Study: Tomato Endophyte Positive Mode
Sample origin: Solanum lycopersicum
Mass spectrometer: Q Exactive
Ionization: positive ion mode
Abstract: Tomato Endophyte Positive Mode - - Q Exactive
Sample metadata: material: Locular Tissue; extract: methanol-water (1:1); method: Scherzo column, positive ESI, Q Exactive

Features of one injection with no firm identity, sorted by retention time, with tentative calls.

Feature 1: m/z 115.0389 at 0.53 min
> 115.0391 = 91 = C5H7O3+ (precursor)
> 109.9588 = 2
> 108.9585 = 4
> 97.0285 = 6 = C5H5O2+ (H2O lost)
> 92.9482 = 6
> 91.9482 = 8
> 90.9478 = 9
> 87.0442 = 100 = C4H7O2+ (CO lost)
> 87.0079 = 7 = C3H3O3+ (C2H4 lost)
> 74.9379 = 10
> 73.9379 = 11
> 73.0288 = 2
> 72.9375 = 14
Assignment: Ion C5H7O3+, likely [M+H]+ of C5H6O3; structure open. A better scan would help confirm this.
Chance of each structure for C5H6O3 [M+H]+: 4-hydroxy-2,3-dihydropyran-6-one, O=C1C=C(O)CCO1 (0.08) | 2,3-dihydro-1,4-dioxepin-5-one, O=C1C=COCCO1 (0.04) | CC1=C(O)C(=O)CO1 (0.04) | other (0.84)

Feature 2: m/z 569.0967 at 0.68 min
> 569.0966 = 100 = C18H26NaO19+ (precursor)
> 551.0862 = 42 = C18H24NaO18+ (H2O lost)
> 462.8060 = 1
> 393.1117 = 2
> 393.0644 = 37 = C12H18NaO13+
> 375.0536 = 40 = C12H16NaO12+
> 347.0585 = 2 = C11H16NaO11+
> 243.7283 = 1
> 217.0329 = 19 = C6H10NaO7+
> 199.0217 = 29 = C6H8NaO6+
> 164.1913 = 2
> 119.0106 = 12 = C5H4NaO2+
Assignment: Tentatively Trigalacturonic acid, O=C(O)C1OC(OC2C(C(=O)O)OC(OC3C(C(=O)O)OC(O)C(O)C3O)C(O)C2O)C(O)C(O)C1O or a related isomer (C18H26O19, [M+Na]+).
Chance of each structure for C18H26O19 [M+Na]+: Trigalacturonic acid, O=C(O)C1OC(OC2C(C(=O)O)OC(OC3C(C(=O)O)OC(O)C(O)C3O)C(O)C2O)C(O)C(O)C1O (0.65) | O=CC(O)C(O)C(OC1OC(C(=O)O)C(OC2OC(C(=O)O)C(O)C(O)C2O)C(O)C1O)C(O)C(=O)O (0.07) | other (0.28)

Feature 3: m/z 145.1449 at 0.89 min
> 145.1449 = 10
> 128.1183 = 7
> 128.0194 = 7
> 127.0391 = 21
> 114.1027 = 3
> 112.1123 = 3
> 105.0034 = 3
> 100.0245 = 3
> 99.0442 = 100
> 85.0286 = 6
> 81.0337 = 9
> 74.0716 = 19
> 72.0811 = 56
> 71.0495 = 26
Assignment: Ion C6H17N4+, likely [M+H]+ of C6H16N4; structure open. Some main peaks are unassigned, so the spectrum may be mixed.

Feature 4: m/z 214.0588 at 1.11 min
> 214.0575 = 42 = C6H13KN3O3+ (precursor)
> 205.1439 = 35
> 196.0971 = 28
> 186.1125 = 6
> 178.0860 = 5
> 172.0605 = 5
> 168.1020 = 9
> 168.0661 = 28
> 154.0866 = 6
> 152.0703 = 8
> 151.0588 = 6
> 142.0500 = 24 = C6H8NO3+ (H5KN2 lost)
> 140.1069 = 7
> 140.0710 = 44
> 130.0492 = 6 = C5H8NO3+ (CH5KN2 lost)
> 128.0709 = 10 = C6H10NO2+ (H3KN2O lost)
> 126.0916 = 7
> 126.0553 = 19 = C6H8NO2+ (H5KN2O lost)
> 124.0760 = 19
> 122.0602 = 6
> 114.0918 = 7 = C6H12NO+ (HKN2O2 lost)
> 114.0550 = 23 = C5H8NO2+
> 112.0758 = 100 = C6H10NO+
> 110.0714 = 9 = C5H8N3+
> 108.0811 = 6
> 100.0753 = 5 = C5H10NO+
> 98.0602 = 30 = C5H8NO+
> 96.0446 = 6 = C5H6NO+
> 94.0657 = 6 = C6H8N+
> 87.0442 = 8 = C4H7O2+
> 86.0602 = 6 = C4H8NO+
> 84.0810 = 37 = C5H10N+
> 84.0447 = 35 = C4H6NO+
> 82.0654 = 9 = C5H8N+
> 72.0811 = 8 = C4H10N+
> 70.0656 = 48 = C4H8N+
Assignment: Ion C6H13KN3O3+, likely [M+K]+ of C6H13N3O3; structure open. A better scan would help confirm this.
Chance of each structure for C6H13N3O3 [M+K]+: Citrulline, NC(=O)NCCCC(N)C(=O)O (0.31) | other (0.69)

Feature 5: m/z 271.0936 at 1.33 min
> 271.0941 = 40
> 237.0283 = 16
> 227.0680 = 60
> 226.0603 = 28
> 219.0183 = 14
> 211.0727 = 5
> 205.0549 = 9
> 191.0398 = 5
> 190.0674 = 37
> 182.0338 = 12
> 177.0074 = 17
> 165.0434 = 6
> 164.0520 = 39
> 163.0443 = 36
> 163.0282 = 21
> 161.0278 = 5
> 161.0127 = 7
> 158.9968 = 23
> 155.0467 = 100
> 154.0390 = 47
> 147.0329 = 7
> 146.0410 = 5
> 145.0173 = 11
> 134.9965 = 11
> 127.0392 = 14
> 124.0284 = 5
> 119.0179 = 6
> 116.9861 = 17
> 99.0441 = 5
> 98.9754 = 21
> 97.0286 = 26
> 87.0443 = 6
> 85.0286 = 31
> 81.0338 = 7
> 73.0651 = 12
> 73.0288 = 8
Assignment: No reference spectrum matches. Formula: undetermined. Low-mass fragments fit 127.0392 C6H7O3+, 99.0441 C5H7O2+, 97.0286 C5H5O2+, 87.0443 C4H7O2+, 85.0286 C4H5O2+, 81.0338 C5H5O+, 73.0651 C4H9O+, 73.0288 C3H5O2+.

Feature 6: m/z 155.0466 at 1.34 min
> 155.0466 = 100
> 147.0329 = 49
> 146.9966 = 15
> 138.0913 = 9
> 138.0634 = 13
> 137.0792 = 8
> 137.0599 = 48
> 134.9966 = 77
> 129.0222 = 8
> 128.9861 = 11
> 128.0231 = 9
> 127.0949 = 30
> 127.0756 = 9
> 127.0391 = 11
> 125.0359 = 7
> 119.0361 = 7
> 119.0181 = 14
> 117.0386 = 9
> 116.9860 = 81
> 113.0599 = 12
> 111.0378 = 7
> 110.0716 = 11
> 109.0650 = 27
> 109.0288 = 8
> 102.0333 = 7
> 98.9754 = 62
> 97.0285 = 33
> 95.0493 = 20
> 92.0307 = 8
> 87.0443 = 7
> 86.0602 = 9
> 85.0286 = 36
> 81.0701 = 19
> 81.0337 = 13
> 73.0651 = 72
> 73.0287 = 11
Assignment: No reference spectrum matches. Formula: undetermined. Low-mass fragments fit 127.0391 C6H7O3+, 109.0288 C6H5O2+, 102.0333 C7H4N+, 97.0285 C5H5O2+, 87.0443 C4H7O2+, 85.0286 C4H5O2+, 81.0337 C5H5O+, 73.0651 C4H9O+, 73.0287 C3H5O2+.

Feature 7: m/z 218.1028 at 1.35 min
> 218.1025 = 14 = C9H16NO5+ (precursor)
> 201.0954 = 20
> 200.1279 = 3
> 200.0918 = 16 = C9H14NO4+ (H2O lost)
> 183.0850 = 2
> 182.0811 = 3
> 176.0922 = 4 = C7H14NO4+ (C2H2O lost)
> 172.1160 = 6
> 172.0970 = 26 = C8H14NO3+ (CH2O2 lost)
> 171.1131 = 3
> 158.0814 = 18 = C7H12NO3+ (C2H4O2 lost)
> 155.0900 = 79
> 155.0477 = 2
> 154.0865 = 100 = C8H12NO2+ (CH2O2 + H2O lost)
> 140.0706 = 2
> 136.0757 = 3
> 131.0536 = 20
> 131.0341 = 3
> 130.0864 = 13 = C6H12NO2+ (C3H4O3 lost)
> 130.0500 = 29 = C5H8NO3+ (C4H8O2 lost)
> 127.0950 = 21
> 126.0915 = 39 = C7H12NO+ (C2H4O4 lost)
> 112.0758 = 19 = C6H10NO+
> 109.0843 = 2
> 108.0809 = 5 = C7H10N+
> 102.0551 = 4
> 94.0652 = 3
> 88.0759 = 11 = C4H10NO+
> 87.0681 = 6
> 86.0602 = 6 = C4H8NO+
> 86.0318 = 2
> 85.0479 = 5
> 85.0286 = 11 = C4H5O2+
> 84.0810 = 12 = C5H10N+
> 84.0446 = 16 = C4H6NO+
> 70.0655 = 6 = C4H8N+
Assignment: Ion C9H16NO5+, likely [M+H]+ of C9H15NO5; structure open. Likely class: Carboxylic acids and derivatives.
Chance of each structure for C9H15NO5 [M+H]+: CC(=O)C(C)NC(CCC(=O)O)C(=O)O (in silico) (0.18) | other (0.82)

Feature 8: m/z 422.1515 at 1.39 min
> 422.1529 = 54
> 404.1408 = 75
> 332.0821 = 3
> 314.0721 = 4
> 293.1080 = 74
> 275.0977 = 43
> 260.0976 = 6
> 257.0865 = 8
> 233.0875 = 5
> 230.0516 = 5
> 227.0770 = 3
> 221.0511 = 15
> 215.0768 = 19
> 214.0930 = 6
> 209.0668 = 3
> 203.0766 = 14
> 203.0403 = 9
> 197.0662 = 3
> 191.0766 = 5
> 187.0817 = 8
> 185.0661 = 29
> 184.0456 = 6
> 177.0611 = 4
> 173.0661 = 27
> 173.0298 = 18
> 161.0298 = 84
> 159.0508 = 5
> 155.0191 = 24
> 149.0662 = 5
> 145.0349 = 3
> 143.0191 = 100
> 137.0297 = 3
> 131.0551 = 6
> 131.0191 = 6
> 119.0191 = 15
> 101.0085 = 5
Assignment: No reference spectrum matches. Formula: undetermined. Precursor loses H2O to 404.1408, C5H7NO3 to 293.1080.

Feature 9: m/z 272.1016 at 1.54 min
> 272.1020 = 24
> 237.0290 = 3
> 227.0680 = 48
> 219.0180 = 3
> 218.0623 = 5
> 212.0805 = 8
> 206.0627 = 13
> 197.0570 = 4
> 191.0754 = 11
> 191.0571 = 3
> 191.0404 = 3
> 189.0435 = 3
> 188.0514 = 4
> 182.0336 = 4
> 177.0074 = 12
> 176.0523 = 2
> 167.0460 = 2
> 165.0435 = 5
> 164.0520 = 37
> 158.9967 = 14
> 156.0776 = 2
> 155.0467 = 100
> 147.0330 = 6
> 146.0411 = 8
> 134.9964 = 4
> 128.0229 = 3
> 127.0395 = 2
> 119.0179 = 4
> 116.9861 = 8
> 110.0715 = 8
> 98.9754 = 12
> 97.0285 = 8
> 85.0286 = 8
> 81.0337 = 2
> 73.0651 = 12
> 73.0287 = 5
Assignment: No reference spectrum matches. Formula: undetermined. Low-mass fragments fit 110.0715 C5H8N3+, 97.0285 C5H5O2+, 85.0286 C4H5O2+, 73.0651 C4H9O+.

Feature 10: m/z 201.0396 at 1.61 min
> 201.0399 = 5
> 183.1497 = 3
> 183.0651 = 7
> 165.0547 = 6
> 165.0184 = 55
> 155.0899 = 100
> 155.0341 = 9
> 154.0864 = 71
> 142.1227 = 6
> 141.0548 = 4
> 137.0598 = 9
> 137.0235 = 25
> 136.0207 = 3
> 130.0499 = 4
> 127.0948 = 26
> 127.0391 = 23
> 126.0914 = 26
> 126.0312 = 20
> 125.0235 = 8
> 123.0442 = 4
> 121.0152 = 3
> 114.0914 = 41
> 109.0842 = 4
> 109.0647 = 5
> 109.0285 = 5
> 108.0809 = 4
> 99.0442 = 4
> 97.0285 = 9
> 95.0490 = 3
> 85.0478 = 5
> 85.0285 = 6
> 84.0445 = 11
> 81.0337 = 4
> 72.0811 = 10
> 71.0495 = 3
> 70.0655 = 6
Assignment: Ion C8H9O6+, likely [M+H]+ of C8H8O6; structure open. Some main peaks are unassigned, so the spectrum may be mixed.

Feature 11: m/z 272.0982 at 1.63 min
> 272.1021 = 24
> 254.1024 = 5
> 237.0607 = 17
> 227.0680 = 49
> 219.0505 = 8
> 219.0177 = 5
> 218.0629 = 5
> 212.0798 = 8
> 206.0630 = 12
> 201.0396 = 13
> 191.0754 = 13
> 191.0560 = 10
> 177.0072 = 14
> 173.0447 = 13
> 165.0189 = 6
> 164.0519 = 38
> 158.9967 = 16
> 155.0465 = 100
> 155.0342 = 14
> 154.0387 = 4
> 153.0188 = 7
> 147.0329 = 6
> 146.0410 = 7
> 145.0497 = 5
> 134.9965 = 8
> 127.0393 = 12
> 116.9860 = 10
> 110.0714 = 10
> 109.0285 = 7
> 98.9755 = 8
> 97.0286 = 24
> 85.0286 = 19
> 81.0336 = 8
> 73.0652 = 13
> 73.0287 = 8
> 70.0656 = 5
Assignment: The ion is C8H18NO9+. A better scan would help confirm this.

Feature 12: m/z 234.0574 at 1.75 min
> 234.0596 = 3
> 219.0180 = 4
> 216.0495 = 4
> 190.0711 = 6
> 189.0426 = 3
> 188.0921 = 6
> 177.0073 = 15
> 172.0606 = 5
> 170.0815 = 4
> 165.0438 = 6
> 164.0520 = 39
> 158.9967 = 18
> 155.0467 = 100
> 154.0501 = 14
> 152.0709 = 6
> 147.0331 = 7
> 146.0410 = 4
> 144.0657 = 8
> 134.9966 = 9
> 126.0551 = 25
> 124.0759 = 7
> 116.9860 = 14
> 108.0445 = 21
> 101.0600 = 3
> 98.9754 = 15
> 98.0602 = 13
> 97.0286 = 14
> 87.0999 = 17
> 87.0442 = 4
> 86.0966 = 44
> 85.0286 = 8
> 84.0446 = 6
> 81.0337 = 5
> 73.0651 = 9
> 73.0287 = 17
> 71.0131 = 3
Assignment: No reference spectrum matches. Formula: undetermined. Low-mass fragments fit 108.0445 C6H6NO+, 97.0286 C5H5O2+, 84.0446 C4H6NO+, 81.0337 C5H5O+, 73.0287 C3H5O2+.

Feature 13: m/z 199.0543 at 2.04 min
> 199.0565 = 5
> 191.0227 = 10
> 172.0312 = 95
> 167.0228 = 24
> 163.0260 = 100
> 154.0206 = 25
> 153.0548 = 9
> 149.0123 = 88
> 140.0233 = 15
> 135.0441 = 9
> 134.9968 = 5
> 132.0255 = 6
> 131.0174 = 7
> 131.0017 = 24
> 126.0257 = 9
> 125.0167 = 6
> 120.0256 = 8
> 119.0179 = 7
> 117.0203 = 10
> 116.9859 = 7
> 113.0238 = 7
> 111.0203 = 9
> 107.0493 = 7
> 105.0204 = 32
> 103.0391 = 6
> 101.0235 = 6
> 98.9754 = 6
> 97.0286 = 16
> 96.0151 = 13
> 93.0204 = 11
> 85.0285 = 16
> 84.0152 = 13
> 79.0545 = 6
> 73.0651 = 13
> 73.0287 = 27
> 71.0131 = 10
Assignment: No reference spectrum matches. Formula: undetermined. Low-mass fragments fit 107.0493 C7H7O+, 97.0286 C5H5O2+, 85.0285 C4H5O2+, 79.0545 C6H7+, 73.0651 C4H9O+, 73.0287 C3H5O2+, 71.0131 C3H3O2+.

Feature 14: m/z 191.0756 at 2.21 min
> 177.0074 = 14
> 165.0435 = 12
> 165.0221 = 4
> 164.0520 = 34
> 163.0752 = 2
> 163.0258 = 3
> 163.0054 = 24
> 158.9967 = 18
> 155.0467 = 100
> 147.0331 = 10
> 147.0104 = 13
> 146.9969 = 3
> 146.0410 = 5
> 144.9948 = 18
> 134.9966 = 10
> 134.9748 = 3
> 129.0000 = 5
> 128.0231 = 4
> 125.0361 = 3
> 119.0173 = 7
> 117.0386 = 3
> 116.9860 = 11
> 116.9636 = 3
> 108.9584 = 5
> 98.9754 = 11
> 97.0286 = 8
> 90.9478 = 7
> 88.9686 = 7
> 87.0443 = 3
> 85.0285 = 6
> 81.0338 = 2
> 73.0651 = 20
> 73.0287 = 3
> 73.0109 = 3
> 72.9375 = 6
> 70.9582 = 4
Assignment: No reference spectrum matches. Formula: undetermined. Low-mass fragments fit 85.0285 C4H5O2+, 73.0651 C4H9O+.

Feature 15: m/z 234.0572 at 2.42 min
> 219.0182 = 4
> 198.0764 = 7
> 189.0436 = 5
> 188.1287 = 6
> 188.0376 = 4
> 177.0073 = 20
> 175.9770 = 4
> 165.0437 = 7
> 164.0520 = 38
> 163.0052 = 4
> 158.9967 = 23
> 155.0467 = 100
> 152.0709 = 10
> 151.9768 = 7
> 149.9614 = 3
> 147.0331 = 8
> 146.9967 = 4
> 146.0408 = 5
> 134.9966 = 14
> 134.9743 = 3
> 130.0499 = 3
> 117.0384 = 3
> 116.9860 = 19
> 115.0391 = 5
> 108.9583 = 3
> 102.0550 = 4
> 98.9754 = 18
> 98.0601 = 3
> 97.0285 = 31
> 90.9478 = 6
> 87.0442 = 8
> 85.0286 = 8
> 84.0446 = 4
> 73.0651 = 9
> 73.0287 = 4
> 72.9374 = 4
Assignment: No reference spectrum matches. Formula: undetermined. Low-mass fragments fit 97.0285 C5H5O2+.

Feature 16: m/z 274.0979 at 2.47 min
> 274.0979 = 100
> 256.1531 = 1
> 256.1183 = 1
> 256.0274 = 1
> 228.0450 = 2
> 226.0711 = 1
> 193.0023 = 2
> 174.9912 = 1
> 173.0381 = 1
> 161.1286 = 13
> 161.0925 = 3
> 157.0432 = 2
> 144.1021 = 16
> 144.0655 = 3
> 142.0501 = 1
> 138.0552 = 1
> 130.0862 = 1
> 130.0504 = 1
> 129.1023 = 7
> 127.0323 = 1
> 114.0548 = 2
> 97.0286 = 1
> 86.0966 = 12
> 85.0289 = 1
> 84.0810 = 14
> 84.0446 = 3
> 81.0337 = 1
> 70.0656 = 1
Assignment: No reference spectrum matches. Formula: undetermined. Low-mass fragments fit 161.0925 C6H13N2O3+, 129.1023 C6H13N2O+, 84.0810 C5H10N+, 84.0446 C4H6NO+, 81.0337 C5H5O+, 70.0656 C4H8N+. Commonly read as 84.0810 (lysine or pipecolate immonium), 84.0446 (glutamate or glutamine fragment), though other structures fit.
